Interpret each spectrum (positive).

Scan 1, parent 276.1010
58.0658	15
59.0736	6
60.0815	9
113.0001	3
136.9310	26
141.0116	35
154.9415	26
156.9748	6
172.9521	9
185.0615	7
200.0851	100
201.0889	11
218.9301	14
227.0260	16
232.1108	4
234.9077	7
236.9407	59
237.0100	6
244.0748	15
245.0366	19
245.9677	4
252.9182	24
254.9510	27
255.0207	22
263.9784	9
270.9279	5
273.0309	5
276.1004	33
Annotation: Precursor loses CH4O to 244.0748. Low-mass fragments fit 60.0815 C3H10N+, 58.0658 C3H8N+. It comes off at 0.3 min.

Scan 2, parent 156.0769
67.0548	4
72.0814	15	C4H10N+ (loss of C2N2O2)
82.0143	4
83.0608	7	C4H7N2+ (*Cc1c[nH]cn1)
84.9602	13
85.0765	15	C4H9N2+ (loss of C2HNO2)
93.0451	4	C5H5N2+ (loss of CH5NO2)
95.0608	8	C5H7N2+ (loss of CH3NO2)
100.0247	4
110.0352	3
110.0715	100	C5H8N3+ histidine immonium
111.0385	6
111.0746	4
113.9638	3
136.9310	3
138.9642	3
154.0450	14
156.0767	16	C6H10N3O2+ precursor
Annotation: Likely histidine, NC(Cc1c[nH]cn1)C(=O)O (C6H9N3O2, [M+H]+). Likely class: Carboxylic acids and derivatives. (p = 0.75). It comes off at 0.3 min.
Chance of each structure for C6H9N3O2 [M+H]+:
histidine, NC(Cc1c[nH]cn1)C(=O)O (75%)
something else (25%)

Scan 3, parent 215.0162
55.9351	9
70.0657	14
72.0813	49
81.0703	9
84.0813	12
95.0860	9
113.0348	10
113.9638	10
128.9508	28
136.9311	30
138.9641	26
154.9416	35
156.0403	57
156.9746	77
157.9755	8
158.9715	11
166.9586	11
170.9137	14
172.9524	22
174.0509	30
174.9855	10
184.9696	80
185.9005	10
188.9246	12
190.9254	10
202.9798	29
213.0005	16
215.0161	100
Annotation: Not annotated. It comes off at 0.3 min.

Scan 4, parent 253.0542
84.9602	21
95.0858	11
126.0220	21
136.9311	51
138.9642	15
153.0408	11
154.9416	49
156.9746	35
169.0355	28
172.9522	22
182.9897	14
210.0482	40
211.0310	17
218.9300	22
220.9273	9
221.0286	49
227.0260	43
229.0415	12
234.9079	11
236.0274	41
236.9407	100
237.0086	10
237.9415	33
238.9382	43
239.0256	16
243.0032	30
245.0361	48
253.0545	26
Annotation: Precursor loses CH4O to 221.0286, HNCO to 210.0482. Low-mass fragments fit 95.0858 C7H11+. It comes off at 0.3 min.

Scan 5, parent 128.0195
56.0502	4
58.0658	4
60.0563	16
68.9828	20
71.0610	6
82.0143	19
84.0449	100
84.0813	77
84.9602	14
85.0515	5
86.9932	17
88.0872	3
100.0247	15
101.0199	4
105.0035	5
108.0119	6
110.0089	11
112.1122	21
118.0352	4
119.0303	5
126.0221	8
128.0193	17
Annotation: Precursor loses H2O to 110.0089, CO to 100.0247, CH2O2 to 82.0143. It comes off at 0.3 min.

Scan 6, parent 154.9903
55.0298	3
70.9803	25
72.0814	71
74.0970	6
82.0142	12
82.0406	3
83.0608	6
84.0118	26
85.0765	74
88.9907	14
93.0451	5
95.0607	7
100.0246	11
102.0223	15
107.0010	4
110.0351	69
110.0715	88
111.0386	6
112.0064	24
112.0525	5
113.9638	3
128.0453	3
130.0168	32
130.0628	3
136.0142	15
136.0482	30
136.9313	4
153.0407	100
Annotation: Probably not a sample metabolite as such: iron adduct ion, FeC4H7N2O+. This scan alone may not settle the call. (p = 0.92). It comes off at 0.2 min.

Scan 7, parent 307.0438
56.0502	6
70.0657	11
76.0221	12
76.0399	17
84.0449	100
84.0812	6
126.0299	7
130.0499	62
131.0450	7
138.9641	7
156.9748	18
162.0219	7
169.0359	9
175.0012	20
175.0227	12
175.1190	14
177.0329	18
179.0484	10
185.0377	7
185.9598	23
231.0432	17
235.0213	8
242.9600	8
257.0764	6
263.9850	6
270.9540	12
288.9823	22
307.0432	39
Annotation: Low-mass fragments fit 130.0499 C5H8NO3+, 84.0812 C5H10N+, 84.0449 C4H6NO+, 76.0399 C2H6NO2+, 70.0657 C4H8N+, 56.0502 C3H6N+. Possible markers: 84.0449 (glutamate or glutamine fragment). It comes off at 0.3 min.

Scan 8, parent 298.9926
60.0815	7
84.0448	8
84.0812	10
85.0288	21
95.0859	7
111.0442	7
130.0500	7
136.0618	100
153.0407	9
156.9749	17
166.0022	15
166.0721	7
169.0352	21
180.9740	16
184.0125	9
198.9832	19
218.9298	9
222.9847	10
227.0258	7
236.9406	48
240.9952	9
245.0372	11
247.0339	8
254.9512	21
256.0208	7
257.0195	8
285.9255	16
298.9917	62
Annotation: Low-mass fragments fit 95.0859 C7H11+, 85.0288 C4H5O2+, 84.0812 C5H10N+, 84.0448 C4H6NO+, 60.0815 C3H10N+. Possible markers: 85.0288 (the acylcarnitine marker). It comes off at 0.3 min.

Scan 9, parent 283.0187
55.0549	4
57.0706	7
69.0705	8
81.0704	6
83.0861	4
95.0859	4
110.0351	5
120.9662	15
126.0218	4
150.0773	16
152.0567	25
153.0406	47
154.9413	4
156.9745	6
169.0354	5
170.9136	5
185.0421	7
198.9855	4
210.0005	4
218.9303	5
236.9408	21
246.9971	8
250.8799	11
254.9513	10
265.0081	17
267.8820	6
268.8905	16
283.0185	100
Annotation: Ion formula probably C6H13NaO9P+. It comes off at 0.3 min.

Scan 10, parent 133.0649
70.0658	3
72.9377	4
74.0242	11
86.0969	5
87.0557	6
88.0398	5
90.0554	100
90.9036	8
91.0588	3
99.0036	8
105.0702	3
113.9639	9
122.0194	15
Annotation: Ion formula C9H9O+; adduct and structure open. This scan alone may not settle the call. Much of the strong signal is not assigned to this ion. It comes off at 0.2 min.

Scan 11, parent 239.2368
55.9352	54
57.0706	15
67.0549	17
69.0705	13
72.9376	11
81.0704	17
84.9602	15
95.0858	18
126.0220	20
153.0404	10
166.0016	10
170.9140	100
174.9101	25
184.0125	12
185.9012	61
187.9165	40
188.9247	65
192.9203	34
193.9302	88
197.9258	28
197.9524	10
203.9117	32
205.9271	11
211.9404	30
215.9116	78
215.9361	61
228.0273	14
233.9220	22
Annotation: Ion formula C16H31O+; adduct and structure open. This scan alone may not settle the call. Much of the strong signal is not assigned to this ion. It comes off at 0.2 min.

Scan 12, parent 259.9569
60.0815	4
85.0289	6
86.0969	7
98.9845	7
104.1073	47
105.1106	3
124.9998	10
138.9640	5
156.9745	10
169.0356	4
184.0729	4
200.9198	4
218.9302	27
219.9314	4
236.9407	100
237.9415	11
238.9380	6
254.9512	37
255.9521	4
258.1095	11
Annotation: No confident match or formula. It comes off at 0.3 min.

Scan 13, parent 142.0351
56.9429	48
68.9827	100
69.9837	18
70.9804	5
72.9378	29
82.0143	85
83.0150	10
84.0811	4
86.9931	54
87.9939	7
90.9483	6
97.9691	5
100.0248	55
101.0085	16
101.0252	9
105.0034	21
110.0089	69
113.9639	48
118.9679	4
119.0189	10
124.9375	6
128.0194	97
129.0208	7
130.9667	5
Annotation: Likely inorganic or metal-containing ion. This scan alone may not settle the call. (p = 0.77). It comes off at 0.3 min.

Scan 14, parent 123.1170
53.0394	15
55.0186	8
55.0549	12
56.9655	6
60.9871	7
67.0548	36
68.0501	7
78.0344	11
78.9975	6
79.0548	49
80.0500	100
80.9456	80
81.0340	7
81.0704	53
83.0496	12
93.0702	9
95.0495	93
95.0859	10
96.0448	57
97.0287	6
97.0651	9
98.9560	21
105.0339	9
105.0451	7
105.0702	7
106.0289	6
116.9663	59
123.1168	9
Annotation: Ion formula C9H15+; adduct and structure open. This scan alone may not settle the call. It comes off at 0.2 min.

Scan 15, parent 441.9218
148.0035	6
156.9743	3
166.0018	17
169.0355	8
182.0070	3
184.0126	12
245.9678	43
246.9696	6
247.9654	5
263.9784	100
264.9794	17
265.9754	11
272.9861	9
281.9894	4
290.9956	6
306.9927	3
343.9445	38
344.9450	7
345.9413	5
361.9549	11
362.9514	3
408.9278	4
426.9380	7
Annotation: Likely inorganic or metal-containing ion. (p = 0.80). It comes off at 0.3 min.

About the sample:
Organism or sample type: Mus musculus
Mass spectrometer: Q Exactive
Method: C8 column, positive mode, Q Exactive
Latitude and longitude as deposited: 35.19 N, 97.44 W
Extract: methanol-water (1:1)
Material: heart slices
Data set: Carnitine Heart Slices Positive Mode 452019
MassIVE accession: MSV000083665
